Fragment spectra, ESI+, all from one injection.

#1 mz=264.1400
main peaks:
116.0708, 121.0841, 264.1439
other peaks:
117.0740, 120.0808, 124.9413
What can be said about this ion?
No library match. Formula: undetermined. By mass alone: 120.0808 C8H10N+. It comes off at 1.4 min.

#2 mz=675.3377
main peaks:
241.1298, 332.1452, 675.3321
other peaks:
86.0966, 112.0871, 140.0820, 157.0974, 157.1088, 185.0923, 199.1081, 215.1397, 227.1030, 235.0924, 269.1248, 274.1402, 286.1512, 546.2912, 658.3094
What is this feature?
C27H47N8O12+; most likely C27H46N8O12 as [M+H]+. No structure assigned. Class: Polypeptides. Estimated probability 0.82. It comes off at 0.6 min.
Assigned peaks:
m/z 86.0966 C5H12N+
m/z 112.0871 C5H10N3+
m/z 140.0820 C6H10N3O+
m/z 157.0974 C7H13N2O2+
m/z 157.1088 C6H13N4O+
m/z 185.0923 C8H13N2O3+
m/z 199.1081 C9H15N2O3+
m/z 215.1397 C10H19N2O3+
m/z 235.0924 C8H15N2O6+
m/z 658.3094 C27H44N7O12+ loss of NH3
m/z 675.3321 precursor
Candidates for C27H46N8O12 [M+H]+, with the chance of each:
CCC(C)C(NC(=O)C(CCC(=O)O)NC(=O)C(N)CCCNC(=N)N)C(=O)NC(CCC(=O)O)C(=O)NC(CCC(=O)O)C(=O)O (in silico), p=0.09
CC(C)CC(NC(=O)C(CCC(=O)O)NC(=O)C(N)CCCN=C(N)N)C(=O)NC(CCC(=O)O)C(=O)NC(CCC(=O)O)C(=O)O, p=0.08
something else, p=0.83

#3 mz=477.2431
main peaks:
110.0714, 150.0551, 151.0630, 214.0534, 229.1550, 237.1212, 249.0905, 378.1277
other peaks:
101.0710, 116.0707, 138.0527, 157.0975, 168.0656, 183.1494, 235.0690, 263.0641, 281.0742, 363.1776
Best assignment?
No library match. Formula: undetermined. By mass alone: 116.0707 C5H10NO2+, 101.0710 C4H9N2O+. It comes off at 1.6 min.

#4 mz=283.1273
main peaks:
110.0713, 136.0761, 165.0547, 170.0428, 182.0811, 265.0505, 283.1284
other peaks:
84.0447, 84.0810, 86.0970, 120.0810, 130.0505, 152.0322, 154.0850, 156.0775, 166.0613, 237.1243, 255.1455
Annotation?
Ion formula probably C11H20N2NaO5+. Another ion of the same compound would help confirm this. Estimated probability 0.86. It comes off at 0.5 min.
Assigned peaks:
m/z 84.0447 C4H6NO+
m/z 84.0810 C5H10N+
m/z 86.0970 C5H12N+
m/z 120.0810 C8H10N+
m/z 130.0505 C5H8NO3+
m/z 136.0761 C8H10NO+
m/z 152.0322 C5H7NNaO3+
m/z 154.0850 C6H13NNaO2+
m/z 165.0547 C9H9O3+
m/z 170.0428 C5H9NNaO4+
m/z 182.0811 C9H12NO3+
m/z 283.1284 precursor

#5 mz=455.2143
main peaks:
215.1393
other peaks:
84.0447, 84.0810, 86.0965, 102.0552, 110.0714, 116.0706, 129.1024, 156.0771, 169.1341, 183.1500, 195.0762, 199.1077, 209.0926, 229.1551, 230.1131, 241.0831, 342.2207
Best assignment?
Ion formula probably C20H31N4O8+. Estimated probability 0.61. It comes off at 1.7 min.
Assigned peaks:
m/z 84.0447 C4H6NO+
m/z 84.0810 C5H10N+
m/z 86.0965 C5H12N+
m/z 110.0714 C5H8N3+
m/z 116.0706 C5H10NO2+
m/z 129.1024 C6H13N2O+
m/z 169.1341 C9H17N2O+
m/z 215.1393 C10H19N2O3+
m/z 229.1551 C11H21N2O3+
Candidates, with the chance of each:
CC(C)C(NC(=O)C1CCCN1C(=O)C(CCC(=O)O)NC(=O)C1CCC(=O)N1)C(=O)O as [M+H]+ (in silico), p=0.09
CC(C)C(NC(=O)C1CCCN1C(=O)C(CCC(=O)O)NC(=O)C(N)CCC(=O)O)C(=O)O as [M+H-H2O]+ (in silico), p=0.05
something else, p=0.86

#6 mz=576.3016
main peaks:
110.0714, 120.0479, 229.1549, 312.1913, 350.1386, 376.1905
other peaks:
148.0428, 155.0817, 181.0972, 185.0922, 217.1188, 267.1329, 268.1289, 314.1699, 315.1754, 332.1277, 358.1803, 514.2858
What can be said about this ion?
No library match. Formula: undetermined. It comes off at 1.7 min.

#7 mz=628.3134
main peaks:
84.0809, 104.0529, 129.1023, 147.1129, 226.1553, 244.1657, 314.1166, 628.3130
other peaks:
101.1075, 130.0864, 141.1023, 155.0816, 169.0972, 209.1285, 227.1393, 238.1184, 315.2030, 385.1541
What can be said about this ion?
C27H46N7O8S+; most likely C27H45N7O8S as [M+H]+. No structure assigned. Class: Polypeptides. Estimated probability 0.88. It comes off at 1.4 min.
Assigned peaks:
m/z 84.0809 C5H10N+
m/z 101.1075 C5H13N2+
m/z 104.0529 C4H10NS+
m/z 129.1023 C6H13N2O+
m/z 130.0864 C6H12NO2+
m/z 141.1023 C7H13N2O+
m/z 147.1129 C6H15N2O2+
m/z 169.0972 C8H13N2O2+
m/z 209.1285 C11H17N2O2+
m/z 226.1553 C11H20N3O2+
m/z 238.1184 C11H16N3O3+
m/z 244.1657 C11H22N3O3+
m/z 315.2030 C14H27N4O4+
m/z 385.1541 C16H25N4O5S+
m/z 628.3130 precursor
Candidates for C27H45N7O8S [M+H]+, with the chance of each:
CSCCC(NC(=O)C(C)NC(=O)C1CCC(=O)N1)C(=O)NC(C)C(=O)N1CCCC1C(=O)NC(CCCCN)C(=O)O (in silico), p=0.14
something else, p=0.86

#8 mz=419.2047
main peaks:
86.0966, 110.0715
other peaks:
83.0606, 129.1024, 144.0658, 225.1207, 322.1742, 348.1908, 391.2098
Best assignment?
C17H28N6NaO5+; most likely C17H28N6O5 as [M+Na]+. No structure assigned. Another ion of the same compound would help confirm this. Estimated probability 0.80. It comes off at 0.7 min.
Assigned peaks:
m/z 86.0966 C5H12N+
m/z 110.0715 C5H8N3+

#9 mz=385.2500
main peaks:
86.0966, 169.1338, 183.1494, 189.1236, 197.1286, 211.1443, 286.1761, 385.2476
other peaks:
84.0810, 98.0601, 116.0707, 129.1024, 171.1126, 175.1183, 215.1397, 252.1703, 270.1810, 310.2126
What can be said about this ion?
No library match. Formula: undetermined. By mass alone: 116.0707 C5H10NO2+, 86.0966 C5H12N+, 84.0810 C5H10N+. It comes off at 1.5 min.

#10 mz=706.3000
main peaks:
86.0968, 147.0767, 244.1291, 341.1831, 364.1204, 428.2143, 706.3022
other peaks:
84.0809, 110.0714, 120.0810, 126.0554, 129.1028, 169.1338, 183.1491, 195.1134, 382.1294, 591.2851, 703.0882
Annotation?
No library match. Formula: undetermined. By mass alone: 147.0767 C5H11N2O3+, 129.1028 C6H13N2O+, 126.0554 C6H8NO2+, 120.0810 C8H10N+, 86.0968 C5H12N+, 84.0809 C5H10N+. It comes off at 2.5 min.

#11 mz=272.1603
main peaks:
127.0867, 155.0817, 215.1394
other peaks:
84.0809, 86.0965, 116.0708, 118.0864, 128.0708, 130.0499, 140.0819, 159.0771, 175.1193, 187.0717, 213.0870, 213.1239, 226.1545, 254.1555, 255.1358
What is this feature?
Likely Gly-Pro-Val, CC(C)C(NC(=O)C1CCCN1C(=O)CN)C(=O)O or a close isomer (C12H21N3O4, [M+H]+). Class: Polypeptides. Estimated probability 0.73. It comes off at 0.5 min.
Assigned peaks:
m/z 86.0965 C5H12N+
m/z 127.0867 C6H11N2O+
m/z 155.0817 C7H11N2O2+
m/z 215.1394 C10H19N2O3+ loss of C2H3NO
m/z 255.1358 C12H19N2O4+ loss of NH3
Candidates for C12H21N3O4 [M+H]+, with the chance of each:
Gly-Pro-Val, CC(C)C(NC(=O)C1CCCN1C(=O)CN)C(=O)O, p=0.73
something else, p=0.27

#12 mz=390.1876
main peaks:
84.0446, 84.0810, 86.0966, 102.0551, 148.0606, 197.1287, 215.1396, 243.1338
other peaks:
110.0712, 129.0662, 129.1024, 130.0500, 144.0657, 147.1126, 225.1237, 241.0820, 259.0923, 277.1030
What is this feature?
[M+H]+ of C16H27N3O8; a weak lead is Leu-Glu-Glu, CC(C)CC(N)C(=O)NC(CCC(=O)O)C(=O)NC(CCC(=O)O)C(=O)O or something close to it. Class: Polypeptides. Estimated probability 0.52. It comes off at 0.6 min.
Assigned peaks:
m/z 84.0446 C4H6NO+
m/z 84.0810 C5H10N+
m/z 86.0966 C5H12N+
m/z 102.0551 C4H8NO2+
m/z 110.0712 C5H8N3+
m/z 129.0662 C5H9N2O2+
m/z 129.1024 C6H13N2O+
m/z 130.0500 C5H8NO3+
m/z 144.0657 C6H10NO3+
m/z 148.0606 C5H10NO4+
m/z 197.1287 C10H17N2O2+
m/z 215.1396 C10H19N2O3+
m/z 225.1237 C11H17N2O3+
m/z 241.0820 C10H13N2O5+
m/z 243.1338 C11H19N2O4+
m/z 259.0923 C10H15N2O6+
Candidates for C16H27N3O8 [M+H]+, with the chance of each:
Leu-Glu-Glu, CC(C)CC(N)C(=O)NC(CCC(=O)O)C(=O)NC(CCC(=O)O)C(=O)O, p=0.40
Ile-Glu-Glu, CCC(C)C(N)C(=O)NC(CCC(=O)O)C(=O)NC(CCC(=O)O)C(=O)O, p=0.06
something else, p=0.54

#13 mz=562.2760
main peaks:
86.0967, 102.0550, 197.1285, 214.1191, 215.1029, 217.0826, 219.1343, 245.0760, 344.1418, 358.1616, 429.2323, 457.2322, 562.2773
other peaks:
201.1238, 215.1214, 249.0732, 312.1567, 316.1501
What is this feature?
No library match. Formula: undetermined. By mass alone: 102.0550 C4H8NO2+, 86.0967 C5H12N+. It comes off at 1.2 min.

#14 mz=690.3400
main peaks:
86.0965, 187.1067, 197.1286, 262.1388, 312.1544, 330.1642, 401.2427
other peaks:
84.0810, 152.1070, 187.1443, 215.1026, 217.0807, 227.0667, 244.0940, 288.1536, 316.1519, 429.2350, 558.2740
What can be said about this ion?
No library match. Formula: undetermined. By mass alone: 86.0965 C5H12N+, 84.0810 C5H10N+. It comes off at 1.0 min.

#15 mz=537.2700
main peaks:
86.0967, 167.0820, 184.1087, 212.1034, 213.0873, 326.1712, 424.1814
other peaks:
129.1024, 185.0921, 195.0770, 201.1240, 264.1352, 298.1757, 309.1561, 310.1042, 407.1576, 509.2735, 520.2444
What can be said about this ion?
C24H37N6O8+; most likely C24H36N6O8 as [M+H]+. No structure assigned. Estimated probability 0.90. It comes off at 2.5 min.
Assigned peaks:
m/z 86.0967 C5H12N+
m/z 129.1024 C6H13N2O+
m/z 167.0820 C8H11N2O2+
m/z 184.1087 C8H14N3O2+
m/z 185.0921 C8H13N2O3+
m/z 195.0770 C9H11N2O3+
m/z 201.1240 C9H17N2O3+
m/z 212.1034 C9H14N3O3+
m/z 213.0873 C9H13N2O4+
m/z 264.1352 C13H18N3O3+
m/z 298.1757 C14H24N3O4+
m/z 310.1042 C13H16N3O6+
m/z 326.1712 C15H24N3O5+
m/z 407.1576 C18H23N4O7+
m/z 424.1814 C18H26N5O7+
m/z 509.2735 C23H37N6O7+ loss of CO

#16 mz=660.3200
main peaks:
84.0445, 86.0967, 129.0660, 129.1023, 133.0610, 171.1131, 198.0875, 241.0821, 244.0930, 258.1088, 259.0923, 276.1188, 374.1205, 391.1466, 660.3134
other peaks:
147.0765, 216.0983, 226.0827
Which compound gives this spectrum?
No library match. Formula: undetermined. By mass alone: 147.0765 C5H11N2O3+, 129.0660 C5H9N2O2+, 86.0967 C5H12N+, 84.0445 C4H6NO+. It comes off at 1.6 min.

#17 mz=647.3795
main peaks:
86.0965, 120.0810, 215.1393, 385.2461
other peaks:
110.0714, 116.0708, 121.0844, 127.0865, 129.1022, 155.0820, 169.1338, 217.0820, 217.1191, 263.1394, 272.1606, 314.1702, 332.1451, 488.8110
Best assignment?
Ion formula probably C32H51N6O8+. Estimated probability 0.51. It comes off at 1.9 min.
Assigned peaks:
m/z 86.0965 C5H12N+
m/z 110.0714 C5H8N3+
m/z 116.0708 C5H10NO2+
m/z 120.0810 C8H10N+
m/z 127.0865 C6H11N2O+
m/z 129.1022 C6H13N2O+
m/z 155.0820 C7H11N2O2+
m/z 169.1338 C9H17N2O+
m/z 215.1393 C10H19N2O3+
m/z 217.0820 C8H13N2O5+
m/z 263.1394 C14H19N2O3+
m/z 272.1606 C12H22N3O4+
m/z 385.2461 C18H33N4O5+

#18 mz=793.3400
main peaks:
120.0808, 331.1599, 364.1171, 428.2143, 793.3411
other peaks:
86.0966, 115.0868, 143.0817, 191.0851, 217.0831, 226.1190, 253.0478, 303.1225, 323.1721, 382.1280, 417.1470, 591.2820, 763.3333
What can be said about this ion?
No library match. Formula: undetermined. By mass alone: 143.0817 C6H11N2O2+, 120.0808 C8H10N+, 115.0868 C5H11N2O+, 86.0966 C5H12N+. It comes off at 2.4 min.

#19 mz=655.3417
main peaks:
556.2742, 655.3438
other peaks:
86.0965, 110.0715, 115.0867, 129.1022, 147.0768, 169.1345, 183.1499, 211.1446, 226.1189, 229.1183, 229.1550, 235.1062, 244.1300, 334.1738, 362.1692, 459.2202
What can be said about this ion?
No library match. Formula: undetermined. By mass alone: 169.1345 C9H17N2O+, 86.0965 C5H12N+. It comes off at 2.7 min.

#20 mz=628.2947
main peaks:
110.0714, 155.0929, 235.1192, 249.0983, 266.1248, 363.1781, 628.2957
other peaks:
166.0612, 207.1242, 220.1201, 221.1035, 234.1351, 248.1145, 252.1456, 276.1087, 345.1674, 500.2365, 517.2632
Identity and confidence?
C27H38N11O7+; most likely C27H37N11O7 as [M+H]+. No structure assigned. Estimated probability 0.90. It comes off at 1.6 min.
Assigned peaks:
m/z 110.0714 C5H8N3+
m/z 155.0929 C6H11N4O+
m/z 166.0612 C7H8N3O2+
m/z 220.1201 C10H14N5O+
m/z 500.2365 C22H30N9O5+
m/z 628.2957 precursor
Candidates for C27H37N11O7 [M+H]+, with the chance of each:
NC(=O)CCC1NC(=O)C(Cc2cnc[nH]2)NC(=O)C2CCCN2C(=O)C(CCC(N)=O)NC(=O)C(Cc2cnc[nH]2)NC1=O (in silico), p=0.20
something else, p=0.80

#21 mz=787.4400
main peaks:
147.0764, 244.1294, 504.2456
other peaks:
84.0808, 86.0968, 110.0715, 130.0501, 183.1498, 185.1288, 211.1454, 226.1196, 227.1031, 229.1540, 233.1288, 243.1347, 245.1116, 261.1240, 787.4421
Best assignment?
C38H59N8O10+; most likely C38H58N8O10 as [M+H]+. No structure assigned. Estimated probability 0.70. It comes off at 2.4 min.
Assigned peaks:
m/z 86.0968 C5H12N+
m/z 130.0501 C5H8NO3+
m/z 147.0764 C5H11N2O3+
m/z 183.1498 C10H19N2O+
m/z 185.1288 C9H17N2O2+
m/z 233.1288 C13H17N2O2+
m/z 504.2456 C24H34N5O7+
m/z 787.4421 precursor

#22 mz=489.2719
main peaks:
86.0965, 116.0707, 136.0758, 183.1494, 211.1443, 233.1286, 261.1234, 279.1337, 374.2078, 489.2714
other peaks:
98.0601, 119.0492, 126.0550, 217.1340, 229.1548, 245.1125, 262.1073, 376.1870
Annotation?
[M+H]+ of C25H36N4O6; a weak lead is CC(C)CC(N)C(=O)N1CCCC1C(=O)NC(Cc1ccc(O)cc1)C(=O)N1CCCC1C(=O)O or something close to it. Class: Polypeptides. Estimated probability 0.52. It comes off at 2.3 min.
Assigned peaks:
m/z 86.0965 C5H12N+
m/z 98.0601 C5H8NO+
m/z 116.0707 C5H10NO2+
m/z 126.0550 C6H8NO2+
m/z 136.0758 C8H10NO+
m/z 183.1494 C10H19N2O+
m/z 211.1443 C11H19N2O2+
m/z 229.1548 C11H21N2O3+
m/z 233.1286 C13H17N2O2+
m/z 245.1125 C10H17N2O5+
m/z 261.1234 C14H17N2O3+
m/z 279.1337 C14H19N2O4+
m/z 374.2078 C20H28N3O4+
m/z 376.1870 C19H26N3O5+
m/z 489.2714 precursor
Candidates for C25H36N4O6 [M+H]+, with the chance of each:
CC(C)CC(N)C(=O)N1CCCC1C(=O)NC(Cc1ccc(O)cc1)C(=O)N1CCCC1C(=O)O, p=0.34
CCC(C)C(N)C(=O)N1CCCC1C(=O)NC(Cc1ccc(O)cc1)C(=O)N1CCCC1C(=O)O (in silico), p=0.06
something else, p=0.60

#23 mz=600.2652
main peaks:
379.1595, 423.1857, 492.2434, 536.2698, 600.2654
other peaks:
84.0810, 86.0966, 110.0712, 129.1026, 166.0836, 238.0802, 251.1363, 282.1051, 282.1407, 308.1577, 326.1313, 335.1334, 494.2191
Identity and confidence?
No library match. Formula: undetermined. By mass alone: 129.1026 C6H13N2O+, 86.0966 C5H12N+, 84.0810 C5H10N+. It comes off at 1.7 min.

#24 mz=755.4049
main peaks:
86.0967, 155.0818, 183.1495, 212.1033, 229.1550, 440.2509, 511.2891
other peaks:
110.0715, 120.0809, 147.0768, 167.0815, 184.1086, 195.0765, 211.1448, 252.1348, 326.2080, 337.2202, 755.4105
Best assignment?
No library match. Formula: undetermined. By mass alone: 120.0809 C8H10N+, 86.0967 C5H12N+. It comes off at 2.5 min.

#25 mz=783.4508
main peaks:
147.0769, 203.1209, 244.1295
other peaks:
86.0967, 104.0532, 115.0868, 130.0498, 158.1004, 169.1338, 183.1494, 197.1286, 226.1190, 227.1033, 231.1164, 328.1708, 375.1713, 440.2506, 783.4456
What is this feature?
C36H63N8O9S+; most likely C36H62N8O9S as [M+H]+. No structure assigned. Estimated probability 0.71. It comes off at 2.7 min.
Assigned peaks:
m/z 86.0967 C5H12N+
m/z 115.0868 C5H11N2O+
m/z 147.0769 C5H11N2O3+
m/z 169.1338 C9H17N2O+
m/z 183.1494 C10H19N2O+
m/z 203.1209 C9H19N2OS+
m/z 226.1190 C10H16N3O3+
m/z 783.4456 precursor

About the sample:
Sample origin: Bacillus subtilis
Acquired on: Q Exactive
Study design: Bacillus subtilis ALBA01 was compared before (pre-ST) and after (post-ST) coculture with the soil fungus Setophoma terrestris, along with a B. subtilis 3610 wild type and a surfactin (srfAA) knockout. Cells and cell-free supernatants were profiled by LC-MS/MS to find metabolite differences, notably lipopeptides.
Medium: LB
Material: whole cells
Project: Bacilus subtilis fungus interaction II
MassIVE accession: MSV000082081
